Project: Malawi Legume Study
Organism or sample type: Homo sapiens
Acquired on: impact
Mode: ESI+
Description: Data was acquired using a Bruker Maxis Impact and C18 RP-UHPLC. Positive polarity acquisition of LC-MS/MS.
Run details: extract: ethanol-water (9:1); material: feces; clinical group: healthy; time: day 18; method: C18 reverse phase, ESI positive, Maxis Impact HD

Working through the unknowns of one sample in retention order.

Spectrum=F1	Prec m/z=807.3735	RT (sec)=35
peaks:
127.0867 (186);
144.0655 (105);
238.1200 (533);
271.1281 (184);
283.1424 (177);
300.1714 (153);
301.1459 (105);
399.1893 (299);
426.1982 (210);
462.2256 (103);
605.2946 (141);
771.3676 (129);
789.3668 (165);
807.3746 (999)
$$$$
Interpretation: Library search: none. No confident formula. Mass differences fit H2O to 789.3668.

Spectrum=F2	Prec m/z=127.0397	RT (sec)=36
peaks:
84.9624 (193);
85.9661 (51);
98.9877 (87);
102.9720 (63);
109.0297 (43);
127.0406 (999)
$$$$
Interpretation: Tentative composition C6H7O3+.

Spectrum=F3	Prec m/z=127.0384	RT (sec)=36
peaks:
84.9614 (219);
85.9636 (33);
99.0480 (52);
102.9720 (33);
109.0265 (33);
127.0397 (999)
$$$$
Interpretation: Tentative composition C6H7O3+. A better scan would help confirm this.

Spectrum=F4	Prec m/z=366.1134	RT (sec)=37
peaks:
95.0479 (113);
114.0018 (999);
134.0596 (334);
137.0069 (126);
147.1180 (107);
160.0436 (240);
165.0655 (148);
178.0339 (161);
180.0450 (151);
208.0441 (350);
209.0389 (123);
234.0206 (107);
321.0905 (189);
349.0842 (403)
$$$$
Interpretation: Main product ions: 349.0842 C16H17N2O5S+, 208.0441 C10H10NO2S+, 114.0018 C4H4NOS+. Likely Amoxicillin, CC1(C)SC2C(NC(=O)C(N)c3ccc(O)cc3)C(=O)N2C1C(=O)O or a close isomer (C16H19N3O5S, [M+H]+).
Ranked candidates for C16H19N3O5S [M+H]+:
- Amoxicillin, CC1(C)SC2C(NC(=O)C(N)c3ccc(O)cc3)C(=O)N2C1C(=O)O 0.81
- other 0.19

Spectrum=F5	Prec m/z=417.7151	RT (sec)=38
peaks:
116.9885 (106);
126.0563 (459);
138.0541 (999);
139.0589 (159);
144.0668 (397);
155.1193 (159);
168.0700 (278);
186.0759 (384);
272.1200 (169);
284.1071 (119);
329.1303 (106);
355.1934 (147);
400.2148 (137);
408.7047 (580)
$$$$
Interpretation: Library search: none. No confident formula.

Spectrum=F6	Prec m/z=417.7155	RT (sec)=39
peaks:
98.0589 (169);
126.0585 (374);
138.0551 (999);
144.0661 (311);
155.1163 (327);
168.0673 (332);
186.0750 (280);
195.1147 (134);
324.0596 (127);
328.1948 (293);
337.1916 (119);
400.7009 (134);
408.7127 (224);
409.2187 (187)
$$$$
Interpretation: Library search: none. No confident formula.

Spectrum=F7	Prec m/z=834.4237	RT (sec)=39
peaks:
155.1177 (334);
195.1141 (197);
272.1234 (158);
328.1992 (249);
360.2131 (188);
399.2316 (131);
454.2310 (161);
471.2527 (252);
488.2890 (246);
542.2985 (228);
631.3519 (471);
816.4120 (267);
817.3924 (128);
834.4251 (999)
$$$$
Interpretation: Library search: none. No confident formula. Mass differences fit NH3 to 817.3924, H2O to 816.4120, C8H13NO5 to 631.3519.

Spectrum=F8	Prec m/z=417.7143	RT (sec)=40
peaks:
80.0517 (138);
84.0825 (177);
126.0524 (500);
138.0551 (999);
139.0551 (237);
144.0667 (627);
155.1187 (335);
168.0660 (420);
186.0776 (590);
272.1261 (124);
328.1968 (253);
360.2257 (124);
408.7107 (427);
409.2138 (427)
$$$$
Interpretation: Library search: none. No confident formula. Low-mass fragments fit 84.0825 C5H10N+, 80.0517 C5H6N+. Commonly read as 84.0825 (lysine or pipecolate immonium), though other structures fit.

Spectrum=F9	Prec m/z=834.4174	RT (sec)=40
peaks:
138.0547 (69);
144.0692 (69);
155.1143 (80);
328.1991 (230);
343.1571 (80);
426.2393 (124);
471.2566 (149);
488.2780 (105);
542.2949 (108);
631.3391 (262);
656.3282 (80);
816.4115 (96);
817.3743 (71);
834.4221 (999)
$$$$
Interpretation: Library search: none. No confident formula. Mass differences fit H2O to 816.4115, C8H13NO5 to 631.3391.

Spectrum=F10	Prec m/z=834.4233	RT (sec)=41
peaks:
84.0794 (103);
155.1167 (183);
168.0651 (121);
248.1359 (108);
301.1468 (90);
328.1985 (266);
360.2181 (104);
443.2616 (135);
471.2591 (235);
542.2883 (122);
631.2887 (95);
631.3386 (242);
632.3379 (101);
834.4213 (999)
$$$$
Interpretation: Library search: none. No confident formula. Mass differences fit C8H13NO5 to 631.3386. Low-mass fragments fit 84.0794 C5H10N+. Commonly read as 84.0794 (lysine or pipecolate immonium), though other structures fit.

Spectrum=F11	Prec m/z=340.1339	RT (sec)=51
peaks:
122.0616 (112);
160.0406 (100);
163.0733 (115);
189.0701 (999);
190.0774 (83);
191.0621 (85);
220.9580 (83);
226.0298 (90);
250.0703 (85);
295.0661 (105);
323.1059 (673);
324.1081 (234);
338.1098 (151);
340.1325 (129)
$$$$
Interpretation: Fragments: 323.1059 C15H19N2O4S+, 226.0298 C8H8N3O3S+, 189.0701 C7H13N2O2S+, 163.0733 C5H11N2O4+, 160.0406 C9H6NO2+, 122.0616 C7H8NO+. [M+H]+ of C15H21N3O4S, probably CC1(C)SC(CNC(=O)C(N)c2ccc(O)cc2)NC1C(=O)O.
Ranked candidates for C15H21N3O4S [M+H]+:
- CC1(C)SC(CNC(=O)C(N)c2ccc(O)cc2)NC1C(=O)O 0.83
- other 0.17

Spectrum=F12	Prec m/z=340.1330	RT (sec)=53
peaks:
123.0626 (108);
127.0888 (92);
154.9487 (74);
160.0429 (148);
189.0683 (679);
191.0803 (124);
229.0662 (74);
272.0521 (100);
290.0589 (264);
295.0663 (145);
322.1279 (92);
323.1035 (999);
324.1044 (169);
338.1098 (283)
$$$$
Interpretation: Fragments: 191.0803 C10H11N2O2+, 160.0429 C6H10NO2S+, 127.0888 C6H11N2O+. Tentative composition C15H22N3O4S+.

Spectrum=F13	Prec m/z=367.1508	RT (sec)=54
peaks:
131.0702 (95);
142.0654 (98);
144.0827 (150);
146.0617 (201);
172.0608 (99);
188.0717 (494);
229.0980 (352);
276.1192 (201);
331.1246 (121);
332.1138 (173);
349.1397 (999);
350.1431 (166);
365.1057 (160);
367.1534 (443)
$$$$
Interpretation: Tentative composition C17H23N2O7+. A better scan would help confirm this.
Ranked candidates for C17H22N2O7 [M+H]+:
- N-(1-Deoxy-1-fructosyl)tryptophan, O=C(O)C(Cc1c[nH]c2ccccc12)NCC1(O)OC(CO)C(O)C1O 0.22
- O=C(O)C(Cc1c[nH]c2ccccc12)NCC1(O)OCC(O)C(O)C1O 0.05
- O=C(O)C(Cc1c[nH]c2ccccc12)NC1OC(CO)C(O)C(O)C1O 0.03
- other 0.70

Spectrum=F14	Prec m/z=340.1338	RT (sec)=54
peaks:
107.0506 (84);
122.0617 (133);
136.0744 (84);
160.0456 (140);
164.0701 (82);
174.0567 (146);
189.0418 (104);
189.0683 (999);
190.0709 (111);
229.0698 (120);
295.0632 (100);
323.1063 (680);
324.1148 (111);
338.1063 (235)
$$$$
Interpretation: Peaks explained: 323.1063 C15H19N2O4S+, 174.0567 C10H8NO2+. Tentative composition C15H22N3O4S+.
Ranked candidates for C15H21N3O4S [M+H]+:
- CC1(C)SC(CNC(=O)C(N)c2ccc(O)cc2)NC1C(=O)O 0.39
- CC1(C)SC(C(N)C(=O)NCc2cccc(O)c2)NC1C(=O)O (in silico) 0.04
- other 0.57

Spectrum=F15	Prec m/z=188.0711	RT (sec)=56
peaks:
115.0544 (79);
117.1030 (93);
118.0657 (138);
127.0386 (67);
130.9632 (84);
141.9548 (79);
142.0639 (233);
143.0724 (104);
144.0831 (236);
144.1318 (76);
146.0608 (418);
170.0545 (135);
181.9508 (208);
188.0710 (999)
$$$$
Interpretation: Fragments: 146.0608 C9H8NO+, 144.0831 C10H10N+, 118.0657 C8H8N+, 115.0544 C9H7+. Composition C11H10NO2+; not identified further.

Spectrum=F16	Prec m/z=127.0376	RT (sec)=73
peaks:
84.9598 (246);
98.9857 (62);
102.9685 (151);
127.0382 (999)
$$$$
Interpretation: Likely inorganic or metal-containing ion. A better scan would help confirm this.

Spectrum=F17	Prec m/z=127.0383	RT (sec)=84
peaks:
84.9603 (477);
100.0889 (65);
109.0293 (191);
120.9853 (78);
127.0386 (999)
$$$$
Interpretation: Tentative composition C6H7O3+. A better scan would help confirm this.

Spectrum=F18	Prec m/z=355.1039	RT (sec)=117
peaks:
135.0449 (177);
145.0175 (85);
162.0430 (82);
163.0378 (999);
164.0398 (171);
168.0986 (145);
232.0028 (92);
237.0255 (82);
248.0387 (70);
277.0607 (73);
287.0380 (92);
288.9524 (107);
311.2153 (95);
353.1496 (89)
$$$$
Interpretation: Assigned ions: 287.0380 C11H11O9+, 237.0255 C7H9O9+, 135.0449 C8H7O2+. Composition C16H19O9+; not identified further.

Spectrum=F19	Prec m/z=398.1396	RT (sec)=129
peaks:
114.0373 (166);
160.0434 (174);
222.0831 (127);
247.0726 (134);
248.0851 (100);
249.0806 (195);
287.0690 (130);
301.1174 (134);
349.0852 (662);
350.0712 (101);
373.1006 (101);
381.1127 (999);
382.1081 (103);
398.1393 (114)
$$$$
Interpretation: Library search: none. No confident formula. Mass differences fit NH3 to 381.1127.

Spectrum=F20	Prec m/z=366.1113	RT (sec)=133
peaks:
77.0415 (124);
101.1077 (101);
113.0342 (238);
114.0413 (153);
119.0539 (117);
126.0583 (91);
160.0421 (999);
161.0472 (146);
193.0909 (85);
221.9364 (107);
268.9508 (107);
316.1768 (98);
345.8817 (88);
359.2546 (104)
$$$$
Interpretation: Assigned ions: 160.0421 C6H10NO2S+, 113.0342 C4H5N2O2+, 77.0415 C3H9S+. Tentative composition C16H20N3O5S+.
Ranked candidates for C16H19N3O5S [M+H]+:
- Amoxicillin, CC1(C)SC2C(NC(=O)C(N)c3ccc(O)cc3)C(=O)N2C1C(=O)O 0.12
- other 0.88

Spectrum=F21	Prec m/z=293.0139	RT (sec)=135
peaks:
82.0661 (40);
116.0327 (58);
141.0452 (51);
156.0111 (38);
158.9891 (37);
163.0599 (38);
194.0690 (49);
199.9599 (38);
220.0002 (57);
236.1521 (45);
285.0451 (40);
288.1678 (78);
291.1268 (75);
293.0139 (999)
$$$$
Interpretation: Tentative composition C9H10N4NaO2S2+. Likely class: Benzene and substituted derivatives. A better scan would help confirm this.

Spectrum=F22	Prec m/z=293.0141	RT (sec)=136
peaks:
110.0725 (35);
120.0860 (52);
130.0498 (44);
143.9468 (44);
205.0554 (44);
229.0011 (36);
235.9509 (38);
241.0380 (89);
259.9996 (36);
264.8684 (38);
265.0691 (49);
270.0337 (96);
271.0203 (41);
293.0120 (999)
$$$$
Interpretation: Tentative composition C9H10N4NaO2S2+. A better scan would help confirm this.

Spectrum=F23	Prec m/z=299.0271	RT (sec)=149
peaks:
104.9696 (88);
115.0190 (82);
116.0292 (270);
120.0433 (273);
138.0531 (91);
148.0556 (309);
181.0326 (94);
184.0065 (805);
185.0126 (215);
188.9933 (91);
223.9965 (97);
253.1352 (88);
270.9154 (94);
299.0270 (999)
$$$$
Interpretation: Fragments: 223.9965 C8H6N3OS2+, 184.0065 C7H6NO3S+, 116.0292 C3H6N3S+. Ion C10H11N4O3S2+, likely [M+H]+ of C10H10N4O3S2; structure open.
Ranked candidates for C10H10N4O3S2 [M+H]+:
- Cc1nnc(NS(=O)(=O)c2ccc(NC=O)cc2)s1 (in silico) 0.14
- 4-[(5-methyl-1,3,4-thiadiazol-2-yl)sulfamoyl]benzamide, Cc1nnc(NS(=O)(=O)c2ccc(C(N)=O)cc2)s1 0.11
- other 0.75

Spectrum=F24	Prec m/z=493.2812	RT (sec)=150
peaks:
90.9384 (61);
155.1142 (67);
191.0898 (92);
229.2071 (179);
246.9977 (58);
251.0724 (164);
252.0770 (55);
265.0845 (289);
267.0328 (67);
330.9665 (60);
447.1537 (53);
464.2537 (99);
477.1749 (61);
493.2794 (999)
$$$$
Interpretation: [M+H]+ of C28H36N4O4; a weak lead is O=C1C2c3cc(ccc3OC2c2ccc(O)cc2)C2CC(O)=NCCCN1CCCCNCCCN2 or something close to it. A better scan would help confirm this.
Ranked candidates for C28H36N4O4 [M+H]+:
- O=C1C2c3cc(ccc3OC2c2ccc(O)cc2)C2CC(O)=NCCCN1CCCCNCCCN2 0.30
- O=C1CC2NCCCCNCCCN(CCCN1)C(=O)C1c3cc2ccc3OC1c1ccc(O)cc1 0.07
- O=C1CC2NCCCNCCCCN(CCCN1)C(=O)C=Cc1ccc(O)c(c1)Oc1ccc2cc1 0.06
- O=C1CC2NCCCNCCCCN(CCCN1)C(=O)C1c3c(cccc32)OC1c1ccc(O)cc1 0.05
- other 0.52

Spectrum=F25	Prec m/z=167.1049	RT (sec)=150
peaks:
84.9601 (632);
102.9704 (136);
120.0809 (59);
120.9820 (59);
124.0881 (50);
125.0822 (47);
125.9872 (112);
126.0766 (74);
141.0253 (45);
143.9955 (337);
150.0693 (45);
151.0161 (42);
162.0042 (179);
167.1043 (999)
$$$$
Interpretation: Likely inorganic or metal-containing ion. A better scan would help confirm this.

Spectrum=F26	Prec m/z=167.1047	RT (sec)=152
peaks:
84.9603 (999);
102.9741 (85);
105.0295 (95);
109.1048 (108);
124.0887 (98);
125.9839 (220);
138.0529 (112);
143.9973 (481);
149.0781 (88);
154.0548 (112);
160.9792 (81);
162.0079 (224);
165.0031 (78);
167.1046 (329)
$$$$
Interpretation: Likely inorganic or metal-containing ion. A better scan would help confirm this.

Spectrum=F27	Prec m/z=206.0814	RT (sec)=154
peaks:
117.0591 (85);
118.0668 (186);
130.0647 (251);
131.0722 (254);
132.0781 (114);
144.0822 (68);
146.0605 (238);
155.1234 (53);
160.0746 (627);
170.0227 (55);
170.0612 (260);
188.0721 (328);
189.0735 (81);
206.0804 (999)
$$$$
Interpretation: Peaks explained: 188.0721 C11H10NO2+, 170.0612 C11H8NO+. [M+H]+ of C11H11NO3, probably Indolelactic acid, O=C(O)C(O)Cc1c[nH]c2ccccc12. Likely class: Indoles and derivatives.
Ranked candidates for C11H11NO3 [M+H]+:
- Indolelactic acid, O=C(O)C(O)Cc1c[nH]c2ccccc12 0.88
- other 0.12

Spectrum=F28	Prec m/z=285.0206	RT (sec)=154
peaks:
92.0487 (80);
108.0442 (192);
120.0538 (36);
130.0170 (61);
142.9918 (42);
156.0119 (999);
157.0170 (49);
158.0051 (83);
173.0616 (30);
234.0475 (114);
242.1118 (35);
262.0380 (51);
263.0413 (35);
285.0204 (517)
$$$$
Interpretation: Peaks explained: 156.0119 C6H6NO2S+, 130.0170 C4H5ClN3+, 108.0442 C6H6NO+, 92.0487 C6H6N+. [M+H]+ of C10H9ClN4O2S; best candidate, uncertain: Sulfachloropyridazine, Nc1ccc(S(=O)(=O)Nc2ccc(Cl)nn2)cc1.
Ranked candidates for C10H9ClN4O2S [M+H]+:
- Sulfachloropyridazine, Nc1ccc(S(=O)(=O)Nc2ccc(Cl)nn2)cc1 0.58
- Sulfaclozine, Nc1ccc(S(=O)(=O)Nc2cncc(Cl)n2)cc1 0.35
- sulfachlorpyrazine, Nc1ccc(S(=O)(=O)Nc2cnc(Cl)cn2)cc1 0.04
- other 0.03

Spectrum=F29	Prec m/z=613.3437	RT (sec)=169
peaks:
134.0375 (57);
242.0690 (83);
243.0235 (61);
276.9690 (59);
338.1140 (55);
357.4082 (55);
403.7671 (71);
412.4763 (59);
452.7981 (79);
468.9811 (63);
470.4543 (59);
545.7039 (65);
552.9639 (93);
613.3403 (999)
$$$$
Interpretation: Composition C26H54NaO14+; not identified further. Another ion of the same compound would help confirm this.
